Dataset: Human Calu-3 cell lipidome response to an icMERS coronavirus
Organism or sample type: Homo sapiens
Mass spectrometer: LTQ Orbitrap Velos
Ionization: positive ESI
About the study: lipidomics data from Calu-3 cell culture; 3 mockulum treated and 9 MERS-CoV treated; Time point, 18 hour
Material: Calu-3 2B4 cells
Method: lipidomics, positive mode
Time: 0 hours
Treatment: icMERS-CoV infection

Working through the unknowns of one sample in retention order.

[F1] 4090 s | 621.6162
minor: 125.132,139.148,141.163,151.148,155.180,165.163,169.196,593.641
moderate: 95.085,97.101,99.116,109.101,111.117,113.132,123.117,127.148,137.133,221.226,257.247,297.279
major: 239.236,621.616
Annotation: Candidate ion formulas, none certain: C41H81O3+ 0.79. The first would be C41H80O3 as [M+H]+. Assuming C41H81O3+: assigned ions: 297.279 C19H37O2+, 257.247 C16H33O2+, 239.236 C16H31O+, 221.226 C16H29+, 165.163 C12H21+, 155.180 C11H23+, 151.148 C11H19+, 141.163 C10H21+, 139.148 C10H19+, 137.133 C10H17+, 127.148 C9H19+, 125.132 C9H17+, 123.117 C9H15+, 113.132 C8H17+, 111.117 C8H15+, 109.101 C8H13+, 99.116 C7H15+, 97.101 C7H13+, 95.085 C7H11+. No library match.

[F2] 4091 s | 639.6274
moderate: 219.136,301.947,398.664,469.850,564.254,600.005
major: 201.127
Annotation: Candidate ion formulas, none certain: C41H83O4+ 0.19. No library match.

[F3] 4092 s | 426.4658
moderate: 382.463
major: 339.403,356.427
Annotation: Best ion formula, uncertain: C28H60NO+.

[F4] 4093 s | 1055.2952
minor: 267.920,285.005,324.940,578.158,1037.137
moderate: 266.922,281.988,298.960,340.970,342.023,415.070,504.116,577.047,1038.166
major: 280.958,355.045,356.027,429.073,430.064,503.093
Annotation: Reads as siloxane background ion. A better scan would help confirm this.

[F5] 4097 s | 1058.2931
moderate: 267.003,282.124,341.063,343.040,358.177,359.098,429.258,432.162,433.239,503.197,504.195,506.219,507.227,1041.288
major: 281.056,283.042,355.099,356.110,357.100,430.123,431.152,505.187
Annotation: Reads as siloxane background ion. A better scan would help confirm this.

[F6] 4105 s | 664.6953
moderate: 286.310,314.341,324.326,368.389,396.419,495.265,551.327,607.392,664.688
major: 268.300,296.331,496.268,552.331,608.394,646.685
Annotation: Likely formula C44H89NO2 ([M+H]+, ion C44H90NO2+).
Annotated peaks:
  664.688 = C44H90NO2+ precursor
  646.685 = C44H88NO+ (H2O lost)
  396.419 = C26H54NO+
  368.389 = C24H50NO+
  324.326 = C21H42NO+
  314.341 = C20H44NO+
  296.331 = C20H42N+
  286.310 = C18H40NO+
  268.300 = C18H38N+

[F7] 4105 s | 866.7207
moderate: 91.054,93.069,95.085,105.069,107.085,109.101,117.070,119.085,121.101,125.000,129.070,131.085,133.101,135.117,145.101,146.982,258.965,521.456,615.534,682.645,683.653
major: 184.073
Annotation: Fragments with one fitting formula: 145.101 C11H13+, 135.117 C10H15+, 133.101 C10H13+, 131.085 C10H11+, 129.070 C10H9+, 121.101 C9H13+, 119.085 C9H11+, 117.070 C9H9+, 109.101 C8H13+, 107.085 C8H11+, 105.069 C8H9+, 95.085 C7H11+, 93.069 C7H9+, 91.054 C7H7+. No confident formula. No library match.

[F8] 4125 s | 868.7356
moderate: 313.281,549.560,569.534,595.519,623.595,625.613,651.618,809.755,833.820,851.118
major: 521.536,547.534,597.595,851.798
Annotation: Best ion formula, uncertain: C55H98NO6+.

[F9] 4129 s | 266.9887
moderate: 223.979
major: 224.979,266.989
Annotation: Reads as inorganic or metal-containing ion.

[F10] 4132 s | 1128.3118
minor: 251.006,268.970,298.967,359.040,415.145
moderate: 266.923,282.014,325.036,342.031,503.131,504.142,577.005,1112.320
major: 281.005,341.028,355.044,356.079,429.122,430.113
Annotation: Reads as siloxane background ion. A better scan would help confirm this.

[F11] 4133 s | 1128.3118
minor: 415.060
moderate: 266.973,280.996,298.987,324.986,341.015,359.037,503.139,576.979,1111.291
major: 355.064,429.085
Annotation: Reads as siloxane background ion. A better scan would help confirm this.

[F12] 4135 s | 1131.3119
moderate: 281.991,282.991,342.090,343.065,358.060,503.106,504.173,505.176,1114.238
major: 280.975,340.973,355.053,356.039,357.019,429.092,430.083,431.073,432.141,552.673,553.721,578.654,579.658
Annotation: Reads as siloxane background ion. A better scan would help confirm this.

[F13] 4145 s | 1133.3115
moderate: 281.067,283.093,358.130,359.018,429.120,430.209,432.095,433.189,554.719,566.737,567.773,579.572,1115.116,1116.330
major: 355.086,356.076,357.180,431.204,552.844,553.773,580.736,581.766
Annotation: Reads as siloxane background ion. A better scan would help confirm this.

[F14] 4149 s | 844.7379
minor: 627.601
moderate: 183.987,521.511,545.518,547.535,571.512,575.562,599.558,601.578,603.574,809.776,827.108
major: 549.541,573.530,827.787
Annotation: Best ion formula, uncertain: C53H98NO6+. A better scan would help confirm this.

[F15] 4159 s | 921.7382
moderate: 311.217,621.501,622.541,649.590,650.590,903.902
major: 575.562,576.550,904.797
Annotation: Best ion formula, uncertain: C54H102N2O7P+. This ion alone may not settle the call.
Annotated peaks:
  621.501 = C38H70O4P+
  576.550 = C41H70N+
